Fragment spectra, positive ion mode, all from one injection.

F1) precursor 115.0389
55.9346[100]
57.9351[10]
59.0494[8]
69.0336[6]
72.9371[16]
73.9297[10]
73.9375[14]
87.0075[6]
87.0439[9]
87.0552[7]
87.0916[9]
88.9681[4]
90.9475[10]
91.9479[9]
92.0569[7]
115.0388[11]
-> Composition C5H7O3+; not identified further. This scan alone may not settle the call. Much of the strong signal is not assigned to this ion. Elutes at 5.5 min.

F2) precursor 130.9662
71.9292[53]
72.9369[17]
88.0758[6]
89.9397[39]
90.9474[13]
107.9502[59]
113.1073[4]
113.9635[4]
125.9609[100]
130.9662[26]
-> Reads as inorganic or metal-containing ion. Elutes at 5.5 min.

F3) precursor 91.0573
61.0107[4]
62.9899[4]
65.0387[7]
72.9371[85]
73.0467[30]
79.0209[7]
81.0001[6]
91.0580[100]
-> Losses from the precursor: H2O to 73.0467. Elutes at 5.5 min.

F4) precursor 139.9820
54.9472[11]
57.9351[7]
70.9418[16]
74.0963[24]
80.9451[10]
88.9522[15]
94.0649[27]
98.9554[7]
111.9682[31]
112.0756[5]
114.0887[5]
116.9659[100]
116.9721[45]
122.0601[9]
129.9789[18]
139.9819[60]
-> Reads as inorganic or metal-containing ion. Elutes at 5.6 min.

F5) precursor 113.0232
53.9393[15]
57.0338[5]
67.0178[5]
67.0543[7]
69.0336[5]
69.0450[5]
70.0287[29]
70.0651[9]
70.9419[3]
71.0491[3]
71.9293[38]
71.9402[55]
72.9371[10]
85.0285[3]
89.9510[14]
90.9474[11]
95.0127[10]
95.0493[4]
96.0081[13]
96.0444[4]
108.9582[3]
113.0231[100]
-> Losses from the precursor: H2O to 95.0127. Low-mass fragments fit 95.0127 C5H3O2+, 85.0285 C4H5O2+, 69.0336 C4H5O+, 67.0178 C4H3O+, 57.0338 C3H5O+. Elutes at 5.6 min.

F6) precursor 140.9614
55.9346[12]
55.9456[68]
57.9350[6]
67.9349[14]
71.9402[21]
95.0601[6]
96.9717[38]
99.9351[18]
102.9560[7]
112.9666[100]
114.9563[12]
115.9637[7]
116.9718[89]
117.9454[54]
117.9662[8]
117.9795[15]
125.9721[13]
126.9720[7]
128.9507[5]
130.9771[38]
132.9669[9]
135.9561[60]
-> Reads as inorganic or metal-containing ion. Elutes at 5.6 min.

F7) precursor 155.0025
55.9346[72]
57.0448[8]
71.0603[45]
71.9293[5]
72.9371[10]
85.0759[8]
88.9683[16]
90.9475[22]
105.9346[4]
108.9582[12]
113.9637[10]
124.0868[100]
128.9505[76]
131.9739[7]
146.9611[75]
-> Reads as inorganic or metal-containing ion. Elutes at 5.6 min.

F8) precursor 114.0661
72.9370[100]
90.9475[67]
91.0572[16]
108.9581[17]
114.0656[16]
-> Ion formula probably C4H8N3O+. The call may need more than this one scan. Much of the strong signal is not assigned to this ion. Elutes at 5.6 min.

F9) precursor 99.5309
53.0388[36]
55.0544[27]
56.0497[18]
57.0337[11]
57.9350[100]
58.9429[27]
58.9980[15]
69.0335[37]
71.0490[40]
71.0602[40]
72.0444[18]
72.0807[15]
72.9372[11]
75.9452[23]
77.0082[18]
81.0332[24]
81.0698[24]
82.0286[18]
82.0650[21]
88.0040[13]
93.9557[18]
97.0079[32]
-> Unknown. Elutes at 5.6 min.

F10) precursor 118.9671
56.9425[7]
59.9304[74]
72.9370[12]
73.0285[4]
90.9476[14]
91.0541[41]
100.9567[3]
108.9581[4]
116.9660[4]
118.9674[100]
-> Reads as inorganic or metal-containing ion. Elutes at 5.6 min.

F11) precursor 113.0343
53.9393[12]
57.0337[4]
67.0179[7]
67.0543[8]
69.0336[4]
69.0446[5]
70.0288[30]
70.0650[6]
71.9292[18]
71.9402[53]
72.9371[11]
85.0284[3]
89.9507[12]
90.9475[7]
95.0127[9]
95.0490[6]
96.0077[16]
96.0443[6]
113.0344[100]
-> C4H5N2O2+; most likely C4H4N2O2 as [M+H]+. No structure assigned. Elutes at 5.6 min.

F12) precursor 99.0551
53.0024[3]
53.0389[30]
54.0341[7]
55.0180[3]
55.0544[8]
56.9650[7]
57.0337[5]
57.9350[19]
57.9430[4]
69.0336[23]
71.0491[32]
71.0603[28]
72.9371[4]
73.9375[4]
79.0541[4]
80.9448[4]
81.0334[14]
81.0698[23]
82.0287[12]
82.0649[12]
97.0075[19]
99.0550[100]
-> Composition C4H7N2O+; not identified further. Elutes at 5.6 min.

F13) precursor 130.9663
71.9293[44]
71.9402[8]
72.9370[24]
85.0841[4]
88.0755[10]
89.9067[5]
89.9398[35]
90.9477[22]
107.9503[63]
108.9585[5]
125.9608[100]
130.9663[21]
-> Reads as inorganic or metal-containing ion. Elutes at 5.6 min.

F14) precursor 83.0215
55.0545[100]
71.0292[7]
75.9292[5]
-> Ion formula probably CH4N2NaO+. This scan alone may not settle the call. Elutes at 5.7 min.

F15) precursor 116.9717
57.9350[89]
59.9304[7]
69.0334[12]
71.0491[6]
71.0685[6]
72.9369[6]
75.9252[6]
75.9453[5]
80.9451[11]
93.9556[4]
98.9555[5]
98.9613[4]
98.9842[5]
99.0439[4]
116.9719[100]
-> Reads as inorganic or metal-containing ion. Elutes at 5.7 min.

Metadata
Organism: Homo sapiens
Run details: material: plasma; method: LC-MS/MS positive, data-dependent MS2 setting IE2
Dataset: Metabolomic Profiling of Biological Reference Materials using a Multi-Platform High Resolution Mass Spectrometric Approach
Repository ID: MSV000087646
